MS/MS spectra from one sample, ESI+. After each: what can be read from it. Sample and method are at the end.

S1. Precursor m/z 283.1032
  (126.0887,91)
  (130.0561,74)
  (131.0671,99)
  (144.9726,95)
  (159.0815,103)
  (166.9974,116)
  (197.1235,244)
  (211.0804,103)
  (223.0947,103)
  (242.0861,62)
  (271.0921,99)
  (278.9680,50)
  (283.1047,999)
Ion formula probably C14H16N2NaO3+. Another ion of the same compound would help confirm this. Observed at 1.5 min.

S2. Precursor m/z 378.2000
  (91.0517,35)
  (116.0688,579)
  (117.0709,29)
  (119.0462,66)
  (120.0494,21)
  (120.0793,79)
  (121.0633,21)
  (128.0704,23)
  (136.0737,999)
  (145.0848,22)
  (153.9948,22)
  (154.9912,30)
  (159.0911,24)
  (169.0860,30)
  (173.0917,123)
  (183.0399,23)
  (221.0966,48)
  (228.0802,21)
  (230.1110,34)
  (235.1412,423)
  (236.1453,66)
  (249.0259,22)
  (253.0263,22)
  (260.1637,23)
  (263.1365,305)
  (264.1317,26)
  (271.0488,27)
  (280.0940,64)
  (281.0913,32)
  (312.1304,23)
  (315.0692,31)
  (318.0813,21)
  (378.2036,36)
Tentatively Tyr-Val-Pro, CC(C)C(NC(=O)C(N)Cc1ccc(O)cc1)C(=O)N1CCCC1C(=O)O or a related isomer (C19H27N3O5, [M+H]+). Likely class: Carboxylic acids and derivatives. Observed at 1.5 min.
Chance of each structure for C19H27N3O5 [M+H]+: Tyr-Val-Pro, CC(C)C(NC(=O)C(N)Cc1ccc(O)cc1)C(=O)N1CCCC1C(=O)O, p=65%; Val-Tyr-Pro, CC(C)C(N)C(=O)NC(Cc1ccc(O)cc1)C(=O)N1CCCC1C(=O)O, p=6%; not listed, p=29%
Fragment ions: 378.2036 = C19H28N3O5+ (precursor); 280.0940 = C12H14N3O5+ loss of C7H14; 263.1365 = C14H19N2O3+ loss of C5H9NO2; 221.0966 = C16H13O+ loss of C3H15N3O4; 173.0917 = C7H13N2O3+

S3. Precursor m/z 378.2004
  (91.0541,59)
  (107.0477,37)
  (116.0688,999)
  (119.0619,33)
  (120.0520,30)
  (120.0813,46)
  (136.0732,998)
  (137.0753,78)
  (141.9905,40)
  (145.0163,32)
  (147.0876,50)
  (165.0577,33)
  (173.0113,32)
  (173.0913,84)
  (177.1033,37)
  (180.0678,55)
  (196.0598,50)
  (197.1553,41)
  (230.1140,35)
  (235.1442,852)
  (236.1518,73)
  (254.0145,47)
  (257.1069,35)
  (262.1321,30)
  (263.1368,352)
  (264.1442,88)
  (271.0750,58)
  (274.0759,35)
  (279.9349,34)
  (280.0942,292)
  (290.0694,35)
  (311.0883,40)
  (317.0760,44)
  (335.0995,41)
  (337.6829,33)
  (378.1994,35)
The ion is C19H28N3O5+. Likely class: Carboxylic acids and derivatives. Observed at 1.5 min.
Fragment ions: 378.1994 = C19H28N3O5+ (precursor); 263.1368 = C14H19N2O3+ loss of C5H9NO2; 235.1442 = C13H19N2O2+ loss of C6H9NO3; 196.0598 = C9H10NO4+ loss of C10H18N2O; 173.0913 = C7H13N2O3+; 91.0541 = C7H7+

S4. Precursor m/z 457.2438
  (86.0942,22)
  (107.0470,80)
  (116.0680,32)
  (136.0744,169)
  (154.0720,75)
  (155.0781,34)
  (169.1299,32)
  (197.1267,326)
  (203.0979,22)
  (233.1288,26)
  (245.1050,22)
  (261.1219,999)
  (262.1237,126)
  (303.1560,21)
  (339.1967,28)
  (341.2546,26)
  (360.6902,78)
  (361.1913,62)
Tentatively Mabetailiamide, CC(C)C1NC(=O)C2CCCN2C(=O)C(Cc2ccc(O)cc2)NC(=O)C2CCCN2C1=O or a related isomer (C24H32N4O5, [M+H]+). Observed at 1.6 min.
Chance of each structure for C24H32N4O5 [M+H]+: Mabetailiamide, CC(C)C1NC(=O)C2CCCN2C(=O)C(Cc2ccc(O)cc2)NC(=O)C2CCCN2C1=O, p=57%; not listed, p=43%
Fragment ions: 361.1913 = C23H25N2O2+ loss of CH8N2O3; 261.1219 = C14H17N2O3+ loss of C10H16N2O2; 197.1267 = C10H17N2O2+; 136.0744 = C8H10NO+

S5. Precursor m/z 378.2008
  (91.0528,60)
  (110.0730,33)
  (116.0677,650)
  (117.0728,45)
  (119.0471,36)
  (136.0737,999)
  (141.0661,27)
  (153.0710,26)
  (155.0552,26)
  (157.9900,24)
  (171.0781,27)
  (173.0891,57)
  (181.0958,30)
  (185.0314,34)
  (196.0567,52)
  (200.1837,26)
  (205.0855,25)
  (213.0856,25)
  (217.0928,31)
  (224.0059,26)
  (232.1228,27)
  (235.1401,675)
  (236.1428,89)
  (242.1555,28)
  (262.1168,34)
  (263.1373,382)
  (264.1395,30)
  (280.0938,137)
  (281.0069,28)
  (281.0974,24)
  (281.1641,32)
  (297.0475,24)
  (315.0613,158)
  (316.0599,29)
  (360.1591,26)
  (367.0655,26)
Tentatively Tyr-Val-Pro, CC(C)C(NC(=O)C(N)Cc1ccc(O)cc1)C(=O)N1CCCC1C(=O)O or a related isomer (C19H27N3O5, [M+H]+). Likely class: Carboxylic acids and derivatives. Observed at 1.6 min.
Chance of each structure for C19H27N3O5 [M+H]+: Tyr-Val-Pro, CC(C)C(NC(=O)C(N)Cc1ccc(O)cc1)C(=O)N1CCCC1C(=O)O, p=67%; Val-Tyr-Pro, CC(C)C(N)C(=O)NC(Cc1ccc(O)cc1)C(=O)N1CCCC1C(=O)O, p=12%; not listed, p=21%
Fragment ions: 280.0938 = C12H14N3O5+ loss of C7H14; 263.1373 = C14H19N2O3+ loss of C5H9NO2; 91.0528 = C7H7+

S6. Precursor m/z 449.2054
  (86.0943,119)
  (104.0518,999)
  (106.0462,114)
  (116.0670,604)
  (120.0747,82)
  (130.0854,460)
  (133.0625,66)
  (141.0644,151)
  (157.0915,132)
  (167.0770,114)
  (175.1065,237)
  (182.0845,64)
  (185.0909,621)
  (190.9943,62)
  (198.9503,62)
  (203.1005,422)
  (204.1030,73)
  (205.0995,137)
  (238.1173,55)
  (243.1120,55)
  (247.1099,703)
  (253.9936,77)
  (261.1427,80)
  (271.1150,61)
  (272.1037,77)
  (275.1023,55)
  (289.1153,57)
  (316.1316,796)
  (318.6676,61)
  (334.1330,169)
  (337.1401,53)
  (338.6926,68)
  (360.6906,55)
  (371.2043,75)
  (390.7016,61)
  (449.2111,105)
Likely CSCCC(NC(=O)C(NC(=O)C(N)C(C)O)C(C)O)C(=O)N1CCCC1C(=O)O or a close isomer (C18H32N4O7S, [M+H]+). Likely class: Carboxylic acids and derivatives. Observed at 1.6 min.
Chance of each structure for C18H32N4O7S [M+H]+: CSCCC(NC(=O)C(NC(=O)C(N)C(C)O)C(C)O)C(=O)N1CCCC1C(=O)O, p=75%; not listed, p=25%
Fragment ions: 316.1316 = C13H22N3O4S+ loss of C5H11NO3; 275.1023 = C6H19N4O6S+ loss of C12H14O; 247.1099 = C10H19N2O3S+; 238.1173 = C11H16N3O3+; 203.1005 = C8H15N2O4+; 185.0909 = C8H13N2O3+; 182.0845 = C6H16NO3S+; 175.1065 = C7H15N2O3+; 141.0644 = C6H9N2O2+; 130.0854 = C6H12NO2+; 104.0518 = C4H10NS+

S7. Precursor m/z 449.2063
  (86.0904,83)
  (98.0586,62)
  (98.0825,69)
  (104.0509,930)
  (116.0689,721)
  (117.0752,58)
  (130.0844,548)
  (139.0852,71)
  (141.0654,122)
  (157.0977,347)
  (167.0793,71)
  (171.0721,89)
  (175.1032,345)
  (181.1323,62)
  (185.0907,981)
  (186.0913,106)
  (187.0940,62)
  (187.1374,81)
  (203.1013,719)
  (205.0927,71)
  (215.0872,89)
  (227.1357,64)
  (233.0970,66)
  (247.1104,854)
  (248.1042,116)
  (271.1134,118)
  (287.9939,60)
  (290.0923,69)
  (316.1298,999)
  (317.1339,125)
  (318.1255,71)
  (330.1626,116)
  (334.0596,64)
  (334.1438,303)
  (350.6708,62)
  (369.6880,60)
Tentatively CSCCC(NC(=O)C(NC(=O)C(N)C(C)O)C(C)O)C(=O)N1CCCC1C(=O)O or a related isomer (C18H32N4O7S, [M+H]+). Observed at 1.6 min.
Chance of each structure for C18H32N4O7S [M+H]+: CSCCC(NC(=O)C(NC(=O)C(N)C(C)O)C(C)O)C(=O)N1CCCC1C(=O)O, p=56%; not listed, p=44%
Fragment ions: 330.1626 = C14H24N3O6+ loss of C4H9NOS; 318.1255 = C16H20N3O2S+ loss of C2H13NO5; 248.1042 = C9H18N3O3S+; 247.1104 = C10H19N2O3S+; 227.1357 = C6H19N4O5+; 205.0927 = C6H13N4O4+; 203.1013 = C8H15N2O4+; 185.0907 = C8H13N2O3+; 181.1323 = C10H17N2O+; 157.0977 = C7H13N2O2+; 141.0654 = C6H9N2O2+; 139.0852 = C7H11N2O+

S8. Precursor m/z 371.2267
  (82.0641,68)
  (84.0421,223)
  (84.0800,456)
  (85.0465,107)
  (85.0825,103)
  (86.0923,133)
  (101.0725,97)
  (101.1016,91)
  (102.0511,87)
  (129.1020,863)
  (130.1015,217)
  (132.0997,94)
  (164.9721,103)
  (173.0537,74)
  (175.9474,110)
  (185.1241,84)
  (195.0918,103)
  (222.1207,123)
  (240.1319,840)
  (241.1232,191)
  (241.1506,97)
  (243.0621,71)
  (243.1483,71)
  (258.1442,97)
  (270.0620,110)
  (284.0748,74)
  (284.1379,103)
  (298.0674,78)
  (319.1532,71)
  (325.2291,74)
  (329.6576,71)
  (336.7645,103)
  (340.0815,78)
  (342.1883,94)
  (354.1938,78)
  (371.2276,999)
Ion formula probably C17H31N4O5+. This scan alone may not settle the call. Observed at 1.6 min.
Fragment ions: 371.2276 = C17H31N4O5+ (precursor); 342.1883 = C15H26N4O5+•; 284.1379 = C13H20N2O5+•; 258.1442 = C11H20N3O4+ loss of C6H11NO; 243.1483 = C15H19N2O+ loss of C2H12N2O4; 241.1506 = C7H21N4O5+ loss of C10H10; 240.1319 = C11H18N3O3+ loss of C6H13NO2; 195.0918 = C13H11N2+ loss of C4H20N2O5; 129.1020 = C6H13N2O+; 84.0800 = C5H10N+; 82.0641 = C5H8N+

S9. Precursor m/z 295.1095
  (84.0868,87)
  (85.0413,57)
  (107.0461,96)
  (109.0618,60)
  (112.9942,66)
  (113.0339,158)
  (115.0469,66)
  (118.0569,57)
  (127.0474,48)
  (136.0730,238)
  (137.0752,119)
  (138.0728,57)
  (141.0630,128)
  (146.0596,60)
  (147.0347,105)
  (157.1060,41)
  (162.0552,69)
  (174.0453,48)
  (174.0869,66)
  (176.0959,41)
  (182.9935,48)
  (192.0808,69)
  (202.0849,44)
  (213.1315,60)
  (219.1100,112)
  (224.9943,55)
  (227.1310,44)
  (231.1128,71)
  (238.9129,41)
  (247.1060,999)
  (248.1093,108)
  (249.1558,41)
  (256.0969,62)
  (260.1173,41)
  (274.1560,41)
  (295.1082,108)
Ion formula probably C14H19N2O3S+. This scan alone may not settle the call. Observed at 1.7 min.
Chance of each structure for C14H18N2O3S [M+H]+: CSCCC1NC(=O)C(Cc2ccc(O)cc2)NC1=O, p=30%; not listed, p=70%
Fragment ions: 295.1082 = C14H19N2O3S+ (precursor); 247.1060 = C13H15N2O3+ loss of CH4S; 231.1128 = C13H15N2O2+ loss of CH4OS; 202.0849 = C12H12NO2+ loss of C2H7NOS; 192.0808 = C14H10N+ loss of H9NO3S; 162.0552 = C9H8NO2+ loss of C5H11NOS; 146.0596 = C9H8NO+ loss of C5H11NO2S; 113.0339 = C4H5N2O2+ loss of C10H14OS; 107.0461 = C2H7N2O3+ loss of C12H12S

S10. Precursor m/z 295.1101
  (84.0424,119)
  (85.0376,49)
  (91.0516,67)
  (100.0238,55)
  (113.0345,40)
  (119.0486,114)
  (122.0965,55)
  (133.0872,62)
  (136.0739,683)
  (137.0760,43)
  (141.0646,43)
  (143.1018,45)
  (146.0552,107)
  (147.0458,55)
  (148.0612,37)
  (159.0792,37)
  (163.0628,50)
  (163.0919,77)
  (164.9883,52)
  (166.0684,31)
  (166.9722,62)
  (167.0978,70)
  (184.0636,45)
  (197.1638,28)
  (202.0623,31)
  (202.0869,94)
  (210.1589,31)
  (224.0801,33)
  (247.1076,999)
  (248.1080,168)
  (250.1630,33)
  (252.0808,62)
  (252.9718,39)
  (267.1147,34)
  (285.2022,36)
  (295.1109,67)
Ion formula probably C14H19N2O3S+. Observed at 1.7 min.
Chance of each structure: CSCCC1NC(=O)C(Cc2ccc(O)cc2)NC1=O as [M+H]+, p=15%; Methionyl-tyrosine, CSCCC(N)C(=O)NC(Cc1ccc(O)cc1)C(=O)O as [M+H-H2O]+, p=4%; not listed, p=81%
Fragment ions: 295.1109 = C14H19N2O3S+ (precursor); 247.1076 = C13H15N2O3+ loss of CH4S; 202.0869 = C12H12NO2+ loss of C2H7NOS; 147.0458 = C6H11O2S+ loss of C8H8N2O; 141.0646 = C6H9N2O2+ loss of C8H10OS; 122.0965 = C8H12N+ loss of C6H7NO3S; 119.0486 = C8H7O+ loss of C6H12N2O2S; 113.0345 = C4H5N2O2+ loss of C10H14OS

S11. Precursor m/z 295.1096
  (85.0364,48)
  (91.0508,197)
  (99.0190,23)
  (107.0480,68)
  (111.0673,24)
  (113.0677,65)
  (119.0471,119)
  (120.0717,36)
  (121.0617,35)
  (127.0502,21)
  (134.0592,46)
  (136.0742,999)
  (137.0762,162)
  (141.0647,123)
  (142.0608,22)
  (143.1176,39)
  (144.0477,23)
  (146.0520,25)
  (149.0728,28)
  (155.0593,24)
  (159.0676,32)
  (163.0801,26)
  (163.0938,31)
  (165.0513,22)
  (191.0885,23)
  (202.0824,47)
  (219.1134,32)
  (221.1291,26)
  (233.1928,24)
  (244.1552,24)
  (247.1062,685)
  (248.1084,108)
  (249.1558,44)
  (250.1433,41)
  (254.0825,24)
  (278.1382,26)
Ion formula probably C14H19N2O3S+. This scan alone may not settle the call. Observed at 1.7 min.
Chance of each structure for C14H18N2O3S [M+H]+: CSCCC1NC(=O)C(Cc2ccc(O)cc2)NC1=O, p=30%; not listed, p=70%
Fragment ions: 247.1062 = C13H15N2O3+ loss of CH4S; 141.0647 = C6H9N2O2+ loss of C8H10OS; 136.0742 = C8H10NO+ loss of C6H9NO2S; 134.0592 = C8H8NO+ loss of C6H11NO2S; 107.0480 = C7H7O+ loss of C7H12N2O2S; 91.0508 = C2H7N2O2+

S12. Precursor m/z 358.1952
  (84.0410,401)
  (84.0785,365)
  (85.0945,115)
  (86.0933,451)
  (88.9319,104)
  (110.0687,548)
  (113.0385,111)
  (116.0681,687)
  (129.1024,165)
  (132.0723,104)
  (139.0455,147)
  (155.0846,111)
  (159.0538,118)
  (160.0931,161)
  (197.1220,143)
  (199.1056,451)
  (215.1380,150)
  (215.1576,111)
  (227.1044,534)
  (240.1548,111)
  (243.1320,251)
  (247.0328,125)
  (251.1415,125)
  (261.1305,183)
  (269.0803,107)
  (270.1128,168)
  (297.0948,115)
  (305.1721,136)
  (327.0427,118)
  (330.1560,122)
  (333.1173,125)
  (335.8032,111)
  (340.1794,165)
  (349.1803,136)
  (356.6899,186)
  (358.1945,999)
Ion formula probably C16H28N3O6+. This scan alone may not settle the call. Observed at 1.8 min.

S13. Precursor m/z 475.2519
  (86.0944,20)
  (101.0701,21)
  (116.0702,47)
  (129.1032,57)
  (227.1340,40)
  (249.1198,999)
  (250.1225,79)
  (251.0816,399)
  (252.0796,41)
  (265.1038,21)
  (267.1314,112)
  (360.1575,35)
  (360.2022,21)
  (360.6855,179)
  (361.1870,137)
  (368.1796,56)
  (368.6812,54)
The ion is C22H36N4NaO6+. This scan alone may not settle the call. Observed at 1.8 min.
Fragment ions: 227.1340 = C6H19N4O5+; 116.0702 = C5H10NO2+

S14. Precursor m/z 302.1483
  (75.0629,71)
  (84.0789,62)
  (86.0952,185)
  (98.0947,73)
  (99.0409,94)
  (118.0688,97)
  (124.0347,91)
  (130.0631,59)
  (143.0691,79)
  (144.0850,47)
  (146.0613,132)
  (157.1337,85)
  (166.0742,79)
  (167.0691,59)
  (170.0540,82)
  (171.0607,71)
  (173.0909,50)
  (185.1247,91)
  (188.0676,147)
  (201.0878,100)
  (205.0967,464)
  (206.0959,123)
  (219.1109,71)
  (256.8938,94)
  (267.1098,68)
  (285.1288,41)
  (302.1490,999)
Ion formula probably C16H20N3O3+. Observed at 1.8 min.

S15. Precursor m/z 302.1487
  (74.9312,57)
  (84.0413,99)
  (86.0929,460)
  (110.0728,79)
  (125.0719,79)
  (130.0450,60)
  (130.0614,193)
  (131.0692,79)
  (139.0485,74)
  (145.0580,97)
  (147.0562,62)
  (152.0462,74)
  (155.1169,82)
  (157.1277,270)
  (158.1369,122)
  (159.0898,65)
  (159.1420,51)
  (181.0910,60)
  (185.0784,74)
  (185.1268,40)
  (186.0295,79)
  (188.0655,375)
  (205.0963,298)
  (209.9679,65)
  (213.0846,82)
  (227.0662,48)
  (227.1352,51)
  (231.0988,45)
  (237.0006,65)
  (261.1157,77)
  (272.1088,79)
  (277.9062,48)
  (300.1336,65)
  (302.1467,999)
Ion formula probably C16H20N3O3+. Observed at 1.9 min.

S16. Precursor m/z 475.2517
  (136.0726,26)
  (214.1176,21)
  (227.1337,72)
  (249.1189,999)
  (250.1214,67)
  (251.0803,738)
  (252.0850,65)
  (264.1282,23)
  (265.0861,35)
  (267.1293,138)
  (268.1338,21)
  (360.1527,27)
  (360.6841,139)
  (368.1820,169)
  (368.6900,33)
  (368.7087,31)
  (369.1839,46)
The ion is C22H36N4NaO6+. This scan alone may not settle the call. Observed at 1.9 min.
Fragment ions: 227.1337 = C6H19N4O5+

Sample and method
Organism listed for the study: Homo sapiens
Mass spectrometer: maXis
Material: culture supernatant
Setting: anaerobic
Extract: SPE, 100% methanol elution
Medium: brain heart infusion broth
Strain: Bifidobacterium longum subsp. longum 44B
Method: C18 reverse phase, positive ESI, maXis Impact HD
Dataset: HMP cultures full set
